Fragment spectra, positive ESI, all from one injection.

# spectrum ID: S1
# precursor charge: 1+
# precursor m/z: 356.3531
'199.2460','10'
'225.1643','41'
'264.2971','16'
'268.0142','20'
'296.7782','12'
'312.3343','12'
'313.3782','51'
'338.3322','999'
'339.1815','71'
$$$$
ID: Best ion formula, uncertain: C22H46NO2+. Much of the strong signal is not assigned to this ion. Eluted at 24.6 min.

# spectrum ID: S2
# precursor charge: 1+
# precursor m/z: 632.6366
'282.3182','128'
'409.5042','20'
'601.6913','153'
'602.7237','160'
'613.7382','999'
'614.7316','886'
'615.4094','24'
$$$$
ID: Likely inorganic or metal-containing ion. Eluted at 24.6 min.

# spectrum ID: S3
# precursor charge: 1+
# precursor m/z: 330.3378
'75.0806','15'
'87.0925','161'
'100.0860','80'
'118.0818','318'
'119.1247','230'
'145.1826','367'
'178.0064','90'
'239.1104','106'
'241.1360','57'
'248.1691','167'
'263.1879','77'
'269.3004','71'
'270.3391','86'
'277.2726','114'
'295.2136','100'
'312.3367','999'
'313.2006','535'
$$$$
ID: Ion formula C20H44NO2+; adduct and structure open. This scan alone may not settle the call. Much of the strong signal is not assigned to this ion. Eluted at 24.6 min.

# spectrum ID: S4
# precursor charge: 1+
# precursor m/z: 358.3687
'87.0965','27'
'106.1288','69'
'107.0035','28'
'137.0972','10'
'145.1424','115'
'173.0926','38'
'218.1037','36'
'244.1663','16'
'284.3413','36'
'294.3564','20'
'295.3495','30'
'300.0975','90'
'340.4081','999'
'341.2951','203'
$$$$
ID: Ion formula C22H48NO2+; adduct and structure open. This scan alone may not settle the call. Eluted at 24.7 min.

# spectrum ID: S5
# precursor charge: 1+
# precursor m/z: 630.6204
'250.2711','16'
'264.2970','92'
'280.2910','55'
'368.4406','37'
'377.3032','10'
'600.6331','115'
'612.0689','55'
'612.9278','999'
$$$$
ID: Likely inorganic or metal-containing ion. Eluted at 24.7 min.

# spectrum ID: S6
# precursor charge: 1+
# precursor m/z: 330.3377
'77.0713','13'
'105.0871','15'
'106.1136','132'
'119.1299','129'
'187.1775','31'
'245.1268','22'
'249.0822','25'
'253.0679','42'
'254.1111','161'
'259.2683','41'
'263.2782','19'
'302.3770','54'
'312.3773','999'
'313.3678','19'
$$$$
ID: Best ion formula, uncertain: C20H44NO2+. Much of the strong signal is not assigned to this ion. Eluted at 24.8 min.

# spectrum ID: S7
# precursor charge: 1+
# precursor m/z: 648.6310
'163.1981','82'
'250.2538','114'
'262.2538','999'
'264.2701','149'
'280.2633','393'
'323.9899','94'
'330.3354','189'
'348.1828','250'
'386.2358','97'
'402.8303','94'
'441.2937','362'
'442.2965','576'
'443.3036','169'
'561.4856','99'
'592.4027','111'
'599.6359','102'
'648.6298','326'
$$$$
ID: Probably Cer 42:2;O2, C42H81NO3, as [M+H]+. Eluted at 24.8 min.

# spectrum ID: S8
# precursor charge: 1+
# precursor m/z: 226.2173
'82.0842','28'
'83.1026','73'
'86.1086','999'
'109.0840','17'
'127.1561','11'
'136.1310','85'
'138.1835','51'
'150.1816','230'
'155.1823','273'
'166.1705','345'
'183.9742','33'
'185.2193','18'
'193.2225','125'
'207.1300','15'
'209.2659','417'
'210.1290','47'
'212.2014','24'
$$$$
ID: Best ion formula, uncertain: C14H28NO+. Eluted at 24.8 min.

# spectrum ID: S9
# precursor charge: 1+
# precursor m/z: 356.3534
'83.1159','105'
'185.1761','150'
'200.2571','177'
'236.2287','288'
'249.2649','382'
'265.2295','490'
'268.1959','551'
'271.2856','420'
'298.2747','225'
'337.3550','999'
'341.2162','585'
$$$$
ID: Best ion formula, uncertain: C22H46NO2+. Much of the strong signal is not assigned to this ion. Eluted at 24.9 min.

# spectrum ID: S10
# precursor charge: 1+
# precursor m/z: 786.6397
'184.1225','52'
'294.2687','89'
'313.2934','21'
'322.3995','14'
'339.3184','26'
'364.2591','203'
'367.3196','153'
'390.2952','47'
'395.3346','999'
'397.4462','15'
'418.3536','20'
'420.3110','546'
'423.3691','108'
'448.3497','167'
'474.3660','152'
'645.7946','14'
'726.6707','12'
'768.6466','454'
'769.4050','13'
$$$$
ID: Best ion formula, uncertain: C45H89NO7P+. This scan alone may not settle the call. Eluted at 24.9 min.

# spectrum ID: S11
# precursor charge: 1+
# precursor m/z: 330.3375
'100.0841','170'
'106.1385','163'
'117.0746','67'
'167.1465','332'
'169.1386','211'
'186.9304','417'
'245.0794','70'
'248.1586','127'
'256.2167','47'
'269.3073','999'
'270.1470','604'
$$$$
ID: Ion formula C20H44NO2+; adduct and structure open. Much of the strong signal is not assigned to this ion. Eluted at 24.9 min.

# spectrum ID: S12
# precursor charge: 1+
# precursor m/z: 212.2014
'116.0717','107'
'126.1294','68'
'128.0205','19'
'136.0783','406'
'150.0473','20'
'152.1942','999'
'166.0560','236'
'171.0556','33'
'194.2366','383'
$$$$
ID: Best ion formula, uncertain: C13H26NO+. This scan alone may not settle the call. Much of the strong signal is not assigned to this ion. Eluted at 24.9 min.

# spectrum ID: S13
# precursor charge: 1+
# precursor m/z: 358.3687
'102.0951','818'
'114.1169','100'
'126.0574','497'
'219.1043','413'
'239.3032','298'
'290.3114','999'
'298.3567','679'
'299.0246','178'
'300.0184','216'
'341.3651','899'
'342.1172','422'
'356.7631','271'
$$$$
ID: Ion formula C22H48NO2+; adduct and structure open. This scan alone may not settle the call. Much of the strong signal is not assigned to this ion. Eluted at 25.0 min.

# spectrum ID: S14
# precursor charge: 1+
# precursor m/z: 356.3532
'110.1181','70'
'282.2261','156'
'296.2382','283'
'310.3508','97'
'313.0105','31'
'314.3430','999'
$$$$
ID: Best ion formula, uncertain: C22H46NO2+. Eluted at 25.0 min.
Fragment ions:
  314.3430: C20H44NO+ (C2H2O lost)
Possible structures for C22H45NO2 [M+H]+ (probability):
  0.09 2-(hexylamino)hexadecanoic acid, CCCCCCCCCCCCCCC(NCCCCCC)C(=O)O
  0.04 2-(undecylamino)undecanoic acid, CCCCCCCCCCCNC(CCCCCCCCC)C(=O)O
  0.87 none of these

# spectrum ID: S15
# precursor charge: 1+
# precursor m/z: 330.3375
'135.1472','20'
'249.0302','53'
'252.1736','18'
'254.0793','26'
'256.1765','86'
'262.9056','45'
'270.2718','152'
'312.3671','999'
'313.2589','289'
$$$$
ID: Best ion formula, uncertain: C20H44NO2+. Much of the strong signal is not assigned to this ion. Eluted at 25.1 min.

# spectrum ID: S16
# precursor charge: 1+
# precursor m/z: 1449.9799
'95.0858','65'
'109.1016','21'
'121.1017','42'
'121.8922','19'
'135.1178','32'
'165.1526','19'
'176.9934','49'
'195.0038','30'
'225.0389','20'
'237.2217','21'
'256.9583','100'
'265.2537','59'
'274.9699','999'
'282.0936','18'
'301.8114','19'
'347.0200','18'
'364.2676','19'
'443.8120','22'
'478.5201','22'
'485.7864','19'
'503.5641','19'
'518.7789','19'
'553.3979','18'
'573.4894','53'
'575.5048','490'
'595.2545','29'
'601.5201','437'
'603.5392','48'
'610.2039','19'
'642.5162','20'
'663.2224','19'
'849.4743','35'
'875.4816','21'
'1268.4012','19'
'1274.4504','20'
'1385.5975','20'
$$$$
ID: Best ion formula, uncertain: C79H144NaO17P2+. Eluted at 25.1 min.
Fragment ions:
  95.0858: C7H11+
  121.1017: C9H13+
  176.9934: C3H7NaO5P+
  265.2537: C18H33O+
  274.9699: C3H10NaO9P2+

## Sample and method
Organism: Homo sapiens
Mass spectrometer: LTQ Orbitrap Velos
Time: 48 h
Material: cells
Treatment: viral protein NSP9 plasmid
Strain: HEK293T
Dataset: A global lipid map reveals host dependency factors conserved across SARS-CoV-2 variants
